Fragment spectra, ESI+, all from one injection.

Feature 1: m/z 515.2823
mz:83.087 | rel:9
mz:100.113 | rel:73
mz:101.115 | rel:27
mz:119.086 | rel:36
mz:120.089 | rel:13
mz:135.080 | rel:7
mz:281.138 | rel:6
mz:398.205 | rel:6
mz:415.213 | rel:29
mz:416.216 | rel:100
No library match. No formula scored well. Fragments with one fitting formula: 100.113 C6H14N+, 83.087 C6H11+. Elutes at 43 s.

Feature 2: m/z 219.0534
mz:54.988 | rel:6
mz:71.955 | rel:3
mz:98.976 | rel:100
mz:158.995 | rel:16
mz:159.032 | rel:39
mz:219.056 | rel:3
Likely metal adduct ion. Elutes at 47 s.

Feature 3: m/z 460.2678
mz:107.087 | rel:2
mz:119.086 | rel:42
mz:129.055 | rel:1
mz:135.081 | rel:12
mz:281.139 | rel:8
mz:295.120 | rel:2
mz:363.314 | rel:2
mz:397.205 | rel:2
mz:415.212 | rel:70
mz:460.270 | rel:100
Ion formula probably C26H38NO6+. Elutes at 42 s.
Peak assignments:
- 460.270: C26H38NO6+ precursor
- 415.212: C24H31O6+ (loss of C2H7N)
- 281.139: C15H21O5+ (loss of C11H17NO)
- 135.081: C9H11O+
- 119.086: C9H11+

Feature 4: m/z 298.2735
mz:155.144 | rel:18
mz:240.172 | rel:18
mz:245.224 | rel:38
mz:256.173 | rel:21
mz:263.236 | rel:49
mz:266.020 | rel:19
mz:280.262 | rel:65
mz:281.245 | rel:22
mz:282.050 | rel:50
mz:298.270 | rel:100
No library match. No formula scored well. Losses from the precursor: NH3 to 281.245, H2O to 280.262, H2O + NH3 to 263.236. Elutes at 81 s.

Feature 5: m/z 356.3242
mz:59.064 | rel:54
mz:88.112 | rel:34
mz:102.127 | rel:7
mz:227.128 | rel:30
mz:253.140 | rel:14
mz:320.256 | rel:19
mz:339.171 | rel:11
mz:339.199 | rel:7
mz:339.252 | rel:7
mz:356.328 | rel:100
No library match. No formula scored well. Fragments with one fitting formula: 102.127 C6H16N+, 88.112 C5H14N+. Elutes at 81 s.

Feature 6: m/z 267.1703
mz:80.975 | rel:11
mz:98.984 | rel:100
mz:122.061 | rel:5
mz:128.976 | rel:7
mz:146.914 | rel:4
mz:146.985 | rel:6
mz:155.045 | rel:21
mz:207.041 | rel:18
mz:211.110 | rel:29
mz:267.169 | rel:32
Likely Tributyl phosphate, CCCCOP(=O)(OCCCC)OCCCC (C12H27O4P, [M+H]+). Elutes at 65 s.
Peak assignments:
- 267.169: C12H28O4P+ precursor
- 211.110: C8H20O4P+ from *OP(=O)(OCCCC)OCCCC
- 155.045: C4H12O4P+ (loss of C8H16)
- 98.984: H4O4P+ (loss of C12H24)
- 80.975: H2O3P+ (loss of C12H26O)
Chance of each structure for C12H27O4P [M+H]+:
- 76% Tributyl phosphate, CCCCOP(=O)(OCCCC)OCCCC
- 6% Triisobutyl phosphate, CC(C)COP(=O)(OCC(C)C)OCC(C)C
- 18% not listed

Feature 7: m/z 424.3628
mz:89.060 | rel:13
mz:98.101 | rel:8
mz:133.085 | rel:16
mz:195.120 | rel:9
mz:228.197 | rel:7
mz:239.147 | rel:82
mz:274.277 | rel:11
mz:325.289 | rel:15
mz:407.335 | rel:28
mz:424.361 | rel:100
Ion formula probably C22H50NO6+. Elutes at 64 s.
Peak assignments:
- 424.361: C22H50NO6+ precursor
- 407.335: C22H47O6+ (loss of NH3)
- 274.277: C16H36NO2+ (loss of C6H14O4)
- 239.147: C10H23O6+ (loss of C12H27N)
- 228.197: C13H26NO2+ (loss of C9H24O4)
Chance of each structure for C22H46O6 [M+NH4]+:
- 37% Laureth-5, CCCCCCCCCCCCOCCOCCOCCOCCOCCO
- 63% not listed

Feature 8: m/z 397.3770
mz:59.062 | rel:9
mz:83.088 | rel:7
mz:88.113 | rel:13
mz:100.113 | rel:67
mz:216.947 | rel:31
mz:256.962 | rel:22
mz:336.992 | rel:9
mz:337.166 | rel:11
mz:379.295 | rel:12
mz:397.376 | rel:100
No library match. No formula scored well. Fragments with one fitting formula: 100.113 C6H14N+, 88.113 C5H14N+, 59.062 C2H7N2+. Elutes at 83 s.

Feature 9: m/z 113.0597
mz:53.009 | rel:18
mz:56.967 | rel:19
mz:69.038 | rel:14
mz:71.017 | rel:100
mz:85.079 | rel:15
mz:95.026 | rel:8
Ion formula probably C6H9O2+. A better scan would help confirm this. Elutes at 72 s.

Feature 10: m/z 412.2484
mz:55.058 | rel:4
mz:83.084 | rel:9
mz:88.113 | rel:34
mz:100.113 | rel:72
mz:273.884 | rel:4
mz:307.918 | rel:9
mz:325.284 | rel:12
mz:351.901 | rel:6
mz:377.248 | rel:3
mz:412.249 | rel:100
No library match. Candidate ion formulas, none certain: C25H34NO4+, score 0.35. Fragments with one fitting formula: 100.113 C6H14N+, 88.113 C5H14N+, 83.084 C6H11+. Elutes at 66 s.

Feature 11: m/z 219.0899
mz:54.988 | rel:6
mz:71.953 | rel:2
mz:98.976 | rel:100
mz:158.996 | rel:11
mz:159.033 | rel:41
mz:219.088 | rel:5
Likely metal adduct ion. Elutes at 80 s.

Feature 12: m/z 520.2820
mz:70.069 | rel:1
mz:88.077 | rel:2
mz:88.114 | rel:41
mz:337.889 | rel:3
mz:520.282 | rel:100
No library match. No formula scored well. Fragments with one fitting formula: 88.114 C5H14N+, 88.077 C4H10NO+. Elutes at 56 s.

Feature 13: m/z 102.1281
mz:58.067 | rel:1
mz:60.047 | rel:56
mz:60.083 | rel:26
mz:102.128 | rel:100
Ion formula probably C6H16N+. Elutes at 65 s.

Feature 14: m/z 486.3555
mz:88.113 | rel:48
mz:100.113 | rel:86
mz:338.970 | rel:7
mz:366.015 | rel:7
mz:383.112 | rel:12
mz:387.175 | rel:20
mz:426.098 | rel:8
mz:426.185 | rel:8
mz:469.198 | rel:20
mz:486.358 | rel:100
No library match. Candidate ion formulas, none certain: C30H48NO4+, score 0.11. Fragments with one fitting formula: 100.113 C6H14N+, 88.113 C5H14N+. Elutes at 59 s.

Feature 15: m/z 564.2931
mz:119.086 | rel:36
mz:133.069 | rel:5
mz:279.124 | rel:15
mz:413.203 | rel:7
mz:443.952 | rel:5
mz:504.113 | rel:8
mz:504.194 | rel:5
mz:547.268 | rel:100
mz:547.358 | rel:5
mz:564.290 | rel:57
Ion formula probably C33H42NO7+. Elutes at 89 s.
Peak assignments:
- 564.290: C33H42NO7+ precursor
- 547.268: C33H39O7+ (loss of NH3)
- 279.124: C15H19O5+
- 119.086: C9H11+

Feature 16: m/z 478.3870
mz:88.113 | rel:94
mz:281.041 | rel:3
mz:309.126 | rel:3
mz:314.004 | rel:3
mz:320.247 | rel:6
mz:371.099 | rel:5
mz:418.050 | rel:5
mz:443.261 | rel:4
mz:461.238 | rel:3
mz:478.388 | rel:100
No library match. Candidate ion formulas, none certain: C29H52NO4+, score 0.08. Fragments with one fitting formula: 88.113 C5H14N+. Elutes at 85 s.

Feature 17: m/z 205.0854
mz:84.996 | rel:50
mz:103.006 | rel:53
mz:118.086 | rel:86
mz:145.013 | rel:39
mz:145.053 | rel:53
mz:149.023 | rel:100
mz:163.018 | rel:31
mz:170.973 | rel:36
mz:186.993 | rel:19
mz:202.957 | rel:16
Ion formula C12H13O3+; adduct and structure open. A better scan would help confirm this. Some main peaks are unassigned, so the spectrum may be mixed. Elutes at 68 s.

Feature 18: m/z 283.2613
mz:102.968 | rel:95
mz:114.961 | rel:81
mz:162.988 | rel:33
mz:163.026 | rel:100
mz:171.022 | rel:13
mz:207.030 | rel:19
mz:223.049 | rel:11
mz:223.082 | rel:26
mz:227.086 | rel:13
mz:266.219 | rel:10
Ion formula probably C18H35O2+. Some main peaks are unassigned, so the spectrum may be mixed. Elutes at 55 s.

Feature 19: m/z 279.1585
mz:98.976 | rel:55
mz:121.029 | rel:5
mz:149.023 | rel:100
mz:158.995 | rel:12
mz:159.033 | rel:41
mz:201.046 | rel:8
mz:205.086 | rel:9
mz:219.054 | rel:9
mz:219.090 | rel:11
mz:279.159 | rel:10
Reads as calcium adduct ion (CaC10H27N2O4+). Elutes at 69 s.

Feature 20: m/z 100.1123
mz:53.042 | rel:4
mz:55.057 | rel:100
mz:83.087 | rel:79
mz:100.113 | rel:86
Ion formula C6H14N+; adduct and structure open. Elutes at 49 s.

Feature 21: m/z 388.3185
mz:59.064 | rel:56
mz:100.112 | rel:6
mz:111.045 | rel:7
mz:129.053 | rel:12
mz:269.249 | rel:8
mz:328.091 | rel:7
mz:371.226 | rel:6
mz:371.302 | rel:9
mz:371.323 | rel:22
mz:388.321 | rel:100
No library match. No formula scored well. Fragments with one fitting formula: 100.112 C6H14N+. Elutes at 93 s.

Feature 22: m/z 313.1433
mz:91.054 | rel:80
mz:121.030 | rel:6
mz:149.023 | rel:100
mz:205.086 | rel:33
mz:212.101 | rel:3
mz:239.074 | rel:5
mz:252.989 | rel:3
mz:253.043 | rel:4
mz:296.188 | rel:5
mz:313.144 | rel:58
Likely Benzyl butyl phthalate, CCCCOC(=O)c1ccccc1C(=O)OCc1ccccc1 or a close isomer (C19H20O4, [M+H]+). Elutes at 48 s.
Peak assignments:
- 313.144: C19H21O4+ precursor
- 205.086: C12H13O3+ (loss of C7H8O)
- 149.023: C8H5O3+ (loss of C11H16O)
- 121.030: C7H5O2+ (loss of C12H16O2)
- 91.054: C7H7+
Chance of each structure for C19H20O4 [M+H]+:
- 45% Benzyl butyl phthalate, CCCCOC(=O)c1ccccc1C(=O)OCc1ccccc1
- 55% not listed

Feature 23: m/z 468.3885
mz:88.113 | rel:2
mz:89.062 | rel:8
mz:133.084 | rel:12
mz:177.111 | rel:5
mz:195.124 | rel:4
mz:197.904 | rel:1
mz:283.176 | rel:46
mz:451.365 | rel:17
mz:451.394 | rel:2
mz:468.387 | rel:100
Tentatively Hexaethylene glycol monododecyl ether, CCCCCCCCCCCCOCCOCCOCCOCCOCCOCCO or a related isomer (C24H50O7, [M+NH4]+). Elutes at 55 s.
Peak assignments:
- 468.387: C24H54NO7+ precursor
- 451.365: C24H51O7+ (loss of NH3)
- 283.176: C12H27O7+ (loss of C12H27N)
- 195.124: C8H19O5+
Chance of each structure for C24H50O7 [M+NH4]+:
- 27% Hexaethylene glycol monododecyl ether, CCCCCCCCCCCCOCCOCCOCCOCCOCCOCCO
- 4% CCCCCCCCCCC(C)OCCOCCOCCOCCOCCOCCO (in silico)
- 3% CCCCCCCC(CCCC)OCCOCCOCCOCCOCCOCCO
- 66% not listed

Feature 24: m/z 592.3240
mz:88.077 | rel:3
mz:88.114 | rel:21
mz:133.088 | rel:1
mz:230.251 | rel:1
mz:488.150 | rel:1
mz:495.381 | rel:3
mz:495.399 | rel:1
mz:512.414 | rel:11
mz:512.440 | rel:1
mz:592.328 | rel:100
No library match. No formula scored well. Fragments with one fitting formula: 88.114 C5H14N+, 88.077 C4H10NO+. Elutes at 56 s.

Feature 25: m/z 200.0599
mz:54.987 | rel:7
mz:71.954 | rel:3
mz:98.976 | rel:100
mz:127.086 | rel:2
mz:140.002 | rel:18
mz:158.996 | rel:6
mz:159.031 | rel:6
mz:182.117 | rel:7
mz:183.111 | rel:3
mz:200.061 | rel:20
Reads as calcium adduct ion (CaC7H14NO3+). Elutes at 57 s.

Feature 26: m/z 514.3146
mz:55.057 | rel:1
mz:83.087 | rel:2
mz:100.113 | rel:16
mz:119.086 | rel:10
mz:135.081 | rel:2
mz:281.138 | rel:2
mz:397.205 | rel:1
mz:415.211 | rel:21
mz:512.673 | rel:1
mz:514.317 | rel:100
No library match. Candidate ion formulas, none certain: C30H44NO6+, score 0.30. Fragments with one fitting formula: 100.113 C6H14N+, 83.087 C6H11+. Elutes at 43 s.

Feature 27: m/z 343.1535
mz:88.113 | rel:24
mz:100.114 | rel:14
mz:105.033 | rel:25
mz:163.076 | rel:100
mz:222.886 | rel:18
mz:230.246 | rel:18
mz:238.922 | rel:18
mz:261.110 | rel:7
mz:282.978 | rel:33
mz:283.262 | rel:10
Tentatively Di(propylene glycol) dibenzoate, CC(COCC(C)OC(=O)c1ccccc1)OC(=O)c1ccccc1 (C20H22O5, [M+H]+). Elutes at 58 s.

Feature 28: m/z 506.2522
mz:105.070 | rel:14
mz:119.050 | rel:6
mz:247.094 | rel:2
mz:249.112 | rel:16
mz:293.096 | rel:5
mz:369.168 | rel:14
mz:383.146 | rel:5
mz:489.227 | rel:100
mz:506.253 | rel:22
Ion formula probably C30H36NO6+. Elutes at 85 s.
Peak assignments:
- 506.253: C30H36NO6+ precursor
- 489.227: C30H33O6+ (loss of NH3)
- 383.146: C22H23O6+ (loss of C8H13N)
- 369.168: C22H25O5+ (loss of C8H11NO)
- 249.112: C14H17O4+
- 119.050: C8H7O+
- 105.070: C8H9+

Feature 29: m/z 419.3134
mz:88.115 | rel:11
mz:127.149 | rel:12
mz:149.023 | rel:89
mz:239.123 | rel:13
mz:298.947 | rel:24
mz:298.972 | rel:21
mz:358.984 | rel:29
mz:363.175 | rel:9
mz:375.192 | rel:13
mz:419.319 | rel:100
Ion formula probably C26H43O4+. Elutes at 61 s.

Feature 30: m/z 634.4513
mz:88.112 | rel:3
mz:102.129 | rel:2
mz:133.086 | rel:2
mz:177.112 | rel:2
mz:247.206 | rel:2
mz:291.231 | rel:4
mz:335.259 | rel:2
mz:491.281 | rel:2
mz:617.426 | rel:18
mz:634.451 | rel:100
Tentatively Nonoxynol-9, CCCCCCCCCc1ccc(OCCOCCOCCOCCOCCOCCOCCOCCOCCO)cc1 (C33H60O10, [M+NH4]+). Class: Phenol ethers. Elutes at 79 s.
Peak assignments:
- 634.451: C33H64NO10+ precursor
- 617.426: C33H61O10+ (loss of NH3)
- 491.281: C24H43O10+ (loss of C9H21N)
- 335.259: C21H35O3+
- 291.231: C19H31O2+
- 247.206: C17H27O+
- 177.112: C8H17O4+
- 133.086: C6H13O3+
Chance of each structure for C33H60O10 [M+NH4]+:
- 65% Nonoxynol-9, CCCCCCCCCc1ccc(OCCOCCOCCOCCOCCOCCOCCOCCOCCO)cc1
- 7% CCC(C)CCC(CC)c1ccc(OCCOCCOCCOCCOCCOCCOCCOCCOCCO)cc1
- 6% CCC(C)CC(C)(CC)c1ccc(OCCOCCOCCOCCOCCOCCOCCOCCOCCO)cc1
- 4% CCCCCCC(C)(C)c1ccc(OCCOCCOCCOCCOCCOCCOCCOCCOCCO)cc1
- 18% not listed

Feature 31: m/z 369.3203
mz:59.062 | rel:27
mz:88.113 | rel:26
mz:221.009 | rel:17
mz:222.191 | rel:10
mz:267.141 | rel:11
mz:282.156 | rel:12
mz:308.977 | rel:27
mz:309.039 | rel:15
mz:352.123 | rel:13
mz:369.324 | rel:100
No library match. No formula scored well. Fragments with one fitting formula: 88.113 C5H14N+, 59.062 C2H7N2+. Elutes at 61 s.

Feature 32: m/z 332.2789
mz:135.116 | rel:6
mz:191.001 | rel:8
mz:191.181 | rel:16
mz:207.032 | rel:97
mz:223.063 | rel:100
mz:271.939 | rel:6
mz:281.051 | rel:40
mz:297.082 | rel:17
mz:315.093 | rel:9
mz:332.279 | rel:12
Likely siloxane background ion. Elutes at 54 s.

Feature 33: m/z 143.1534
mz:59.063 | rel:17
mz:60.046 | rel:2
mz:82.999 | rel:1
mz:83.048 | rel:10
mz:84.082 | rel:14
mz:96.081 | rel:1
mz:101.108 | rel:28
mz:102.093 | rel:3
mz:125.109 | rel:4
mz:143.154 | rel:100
C8H19N2+; most likely C8H18N2 as [M+H]+. No structure assigned. Class: Organonitrogen compounds. Elutes at 73 s.
Peak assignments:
- 143.154: C8H19N2+ precursor
- 101.108: C5H13N2+ (loss of C3H6)
- 84.082: C5H10N+ (loss of C3H9N)
Chance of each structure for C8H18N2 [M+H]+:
- 6% N,N'-di(propan-2-yl)ethene-1,2-diamine, CC(C)NC=CNC(C)C
- 6% N,N'-di(propan-2-yl)ethanimidamide, CC(=NC(C)C)NC(C)C
- 88% not listed

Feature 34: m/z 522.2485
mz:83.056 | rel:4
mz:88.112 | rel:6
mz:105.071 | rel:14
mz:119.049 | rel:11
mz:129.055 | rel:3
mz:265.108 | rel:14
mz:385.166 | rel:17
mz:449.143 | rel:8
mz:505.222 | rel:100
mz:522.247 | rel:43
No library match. Candidate ion formulas, none certain: C30H36NO7+, score 0.47. Losses from the precursor: NH3 to 505.222. Fragments with one fitting formula: 88.112 C5H14N+. Elutes at 56 s.

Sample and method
Source: Rattus norvegicus
Study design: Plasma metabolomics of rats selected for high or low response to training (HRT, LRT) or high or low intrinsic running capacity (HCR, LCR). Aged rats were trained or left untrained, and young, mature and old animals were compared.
This injection: method: RP LC-QTOF; material: lipid standards
Title: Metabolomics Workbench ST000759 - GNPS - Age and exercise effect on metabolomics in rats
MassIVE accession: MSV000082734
